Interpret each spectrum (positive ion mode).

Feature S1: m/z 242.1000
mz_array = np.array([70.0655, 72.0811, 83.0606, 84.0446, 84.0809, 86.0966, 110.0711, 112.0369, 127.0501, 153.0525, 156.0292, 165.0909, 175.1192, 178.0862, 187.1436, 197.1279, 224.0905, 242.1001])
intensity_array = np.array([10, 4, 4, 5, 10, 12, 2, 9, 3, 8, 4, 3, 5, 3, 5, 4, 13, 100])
assignment = ["C4H8N+ (C5H9NaO5 lost)", "C4H10N+ (C5H7NaO5 lost)", "", "C4H6NO+ (C5H11NaO4 lost)", "C5H10N+ (C4H7NaO5 lost)", "C5H12N+ (C4H5NaO5 lost)", "", "C3H7NNaO2+ (C6H10O3 lost)", "", "C6H10NaO3+ (C3H7NO2 lost)", "", "", "", "", "", "", "C9H15NNaO4+ (H2O lost)", "precursor"]
ID: Tentatively pantothenic acid, CC(C)(CO)C(O)C(=O)NCCC(=O)O (C9H17NO5, [M+Na]+). Estimated probability 0.62. Elutes at 0.6 min.
Candidates for C9H17NO5 [M+Na]+, with the chance of each: pantothenic acid, CC(C)(CO)C(O)C(=O)NCCC(=O)O, p=0.62; other, p=0.38

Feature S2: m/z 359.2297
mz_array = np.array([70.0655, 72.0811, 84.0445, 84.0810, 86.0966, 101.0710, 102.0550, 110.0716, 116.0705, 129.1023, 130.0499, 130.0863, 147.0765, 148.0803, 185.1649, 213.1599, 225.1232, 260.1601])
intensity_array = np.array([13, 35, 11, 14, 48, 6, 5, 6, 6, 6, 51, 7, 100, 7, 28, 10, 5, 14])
assignment = ["C4H8N+", "C4H10N+", "C4H6NO+", "C5H10N+", "C5H12N+", "C4H9N2O+", "C4H8NO2+", "C5H8N3+", "C5H10NO2+", "C6H13N2O+", "C5H8NO3+", "C6H12NO2+", "C5H11N2O3+", "", "C10H21N2O+ (C6H10N2O4 lost)", "C11H21N2O2+ (C5H10N2O3 lost)", "C11H17N2O3+ (C5H14N2O2 lost)", "C11H22N3O4+ (C5H9NO lost)"]
ID: C16H31N4O5+; most likely C16H30N4O5 as [M+H]+. No structure assigned. Estimated probability 0.97. Elutes at 0.5 min.
Candidates for C16H30N4O5 [M+H]+, with the chance of each: Val-Leu-Gln, CC(C)CC(NC(=O)C(N)C(C)C)C(=O)NC(CCC(N)=O)C(=O)O, p=0.21; Val-Ile-Gln, CCC(C)C(NC(=O)C(N)C(C)C)C(=O)NC(CCC(N)=O)C(=O)O, p=0.12; other, p=0.67

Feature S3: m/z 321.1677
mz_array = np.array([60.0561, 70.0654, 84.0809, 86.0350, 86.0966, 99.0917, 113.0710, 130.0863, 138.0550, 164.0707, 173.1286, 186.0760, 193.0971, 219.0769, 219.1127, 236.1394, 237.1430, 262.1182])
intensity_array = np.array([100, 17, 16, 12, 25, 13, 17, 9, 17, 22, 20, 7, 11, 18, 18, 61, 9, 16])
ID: Low-mass fragments fit 113.0710 C5H9N2O+, 99.0917 C5H11N2+, 86.0966 C5H12N+, 84.0809 C5H10N+, 70.0654 C4H8N+. Commonly read as 86.0966 (leucine or isoleucine immonium), 84.0809 (lysine or pipecolate immonium), 70.0654 (proline immonium), though other structures fit. No confident formula. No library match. Elutes at 0.5 min.

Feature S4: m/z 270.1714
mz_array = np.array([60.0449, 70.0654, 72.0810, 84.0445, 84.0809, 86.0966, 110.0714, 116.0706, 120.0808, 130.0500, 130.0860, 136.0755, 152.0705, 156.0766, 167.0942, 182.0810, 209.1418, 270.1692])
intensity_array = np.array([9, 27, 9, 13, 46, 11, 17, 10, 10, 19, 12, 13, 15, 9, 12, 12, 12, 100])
assignment = ["C2H6NO+", "C4H8N+", "C4H10N+ (C10H14O4 lost)", "C4H6NO+ (C10H18O3 lost)", "C5H10N+ (C9H14O4 lost)", "C5H12N+ (C9H12O4 lost)", "", "C5H10NO2+ (C9H14O2 lost)", "C8H10N+ (C6H14O4 lost)", "C5H8NO3+ (C9H16O lost)", "C6H12NO2+ (C8H12O2 lost)", "C8H10NO+ (C6H14O3 lost)", "C8H10NO2+ (C6H14O2 lost)", "", "C9H13NO2+•", "C9H12NO3+ (C5H12O lost)", "C12H19NO2+•", "precursor"]
ID: Ion formula probably C14H24NO4+. This spectrum alone may not be enough to confirm it. Estimated probability 0.53. Elutes at 0.5 min.

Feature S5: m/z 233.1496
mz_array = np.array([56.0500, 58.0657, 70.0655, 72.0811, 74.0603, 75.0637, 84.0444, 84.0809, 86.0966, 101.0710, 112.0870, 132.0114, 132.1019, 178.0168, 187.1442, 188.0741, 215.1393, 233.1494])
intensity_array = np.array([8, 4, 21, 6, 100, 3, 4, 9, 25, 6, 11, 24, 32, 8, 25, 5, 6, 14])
assignment = ["C3H6N+ (C7H15NO4 lost)", "", "C4H8N+ (C6H13NO4 lost)", "C4H10N+ (C6H11NO4 lost)", "C3H8NO+ (C7H13NO3 lost)", "", "C4H6NO+ (C6H15NO3 lost)", "C5H10N+ (C5H11NO4 lost)", "C5H12N+ (C5H9NO4 lost)", "C4H9N2O+ (C6H12O3 lost)", "", "", "C6H14NO2+ (C4H7NO2 lost)", "", "C9H19N2O2+ (CH2O2 lost)", "", "C10H19N2O3+ (H2O lost)", "precursor"]
ID: C10H21N2O4+; most likely C10H20N2O4 as [M+H]+. No structure assigned. Class: Carboxylic acids and derivatives. Estimated probability 0.94. Elutes at 0.5 min.
Candidates for C10H20N2O4 [M+H]+, with the chance of each: Threonylleucine, CC(C)CC(NC(=O)C(N)C(C)O)C(=O)O, p=0.30; Thr-Ile, CCC(C)C(NC(=O)C(N)C(C)O)C(=O)O, p=0.10; other, p=0.60

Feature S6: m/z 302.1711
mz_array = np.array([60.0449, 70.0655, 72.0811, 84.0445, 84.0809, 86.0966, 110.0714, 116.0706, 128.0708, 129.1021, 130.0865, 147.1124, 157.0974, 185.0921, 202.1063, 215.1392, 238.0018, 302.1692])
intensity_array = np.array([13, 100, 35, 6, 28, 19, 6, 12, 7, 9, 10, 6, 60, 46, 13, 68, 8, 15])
assignment = ["C2H6NO+", "C4H8N+", "C4H10N+", "C4H6NO+", "C5H10N+", "C5H12N+", "C5H8N3+ (C8H16O5 lost)", "C5H10NO2+ (C8H14N2O3 lost)", "C6H10NO2+ (C7H14N2O3 lost)", "C6H13N2O+ (C7H11NO4 lost)", "C6H12NO2+ (C7H12N2O3 lost)", "C6H15N2O2+ (C7H9NO3 lost)", "C7H13N2O2+ (C6H11NO3 lost)", "C8H13N2O3+ (C5H11NO2 lost)", "C9H16NO4+ (C4H8N2O lost)", "C10H19N2O3+ (C3H5NO2 lost)", "", "precursor"]
ID: [M+H]+ of C13H23N3O5; a weak lead is Ser-Pro-Val, CC(C)C(NC(=O)C1CCCN1C(=O)C(N)CO)C(=O)O or something close to it. Estimated probability 0.70. Elutes at 0.5 min.
Candidates for C13H23N3O5 [M+H]+, with the chance of each: Ser-Pro-Val, CC(C)C(NC(=O)C1CCCN1C(=O)C(N)CO)C(=O)O, p=0.70; other, p=0.30

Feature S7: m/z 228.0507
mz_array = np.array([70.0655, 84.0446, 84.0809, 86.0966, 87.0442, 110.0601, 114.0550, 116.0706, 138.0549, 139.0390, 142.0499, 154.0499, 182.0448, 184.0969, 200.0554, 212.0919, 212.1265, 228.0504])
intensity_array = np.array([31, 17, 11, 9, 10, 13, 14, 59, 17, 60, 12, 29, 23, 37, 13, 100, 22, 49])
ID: C9H10NO6+; most likely C9H9NO6 as [M+H]+. No structure assigned. Elutes at 0.5 min.

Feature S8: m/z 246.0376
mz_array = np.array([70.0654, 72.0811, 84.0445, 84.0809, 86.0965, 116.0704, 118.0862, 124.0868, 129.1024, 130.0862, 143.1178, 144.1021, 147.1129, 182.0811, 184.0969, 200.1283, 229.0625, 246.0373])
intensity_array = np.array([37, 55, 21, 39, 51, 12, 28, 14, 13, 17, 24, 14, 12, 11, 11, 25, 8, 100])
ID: Composition C10H9NNaO5+; not identified further. Another ion of the same compound would help confirm this. Some main peaks are unassigned, so the spectrum may be mixed. Elutes at 0.5 min.

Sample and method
Sample origin: Mus musculus
Instrument: Q Exactive
Preparation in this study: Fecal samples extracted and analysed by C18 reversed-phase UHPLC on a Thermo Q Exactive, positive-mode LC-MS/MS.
Medium: regular chow diet
Treatment: sleep disruption
Time: before sleep disruption
Method: C18 RP UHPLC, Q Exactive, positive mode
Strain: C57BL/6N
Material: feces
Latitude and longitude as deposited: 42.06 N, 87.67 W
Title: ONR MouseStudy
Tags: Sleep Disruption
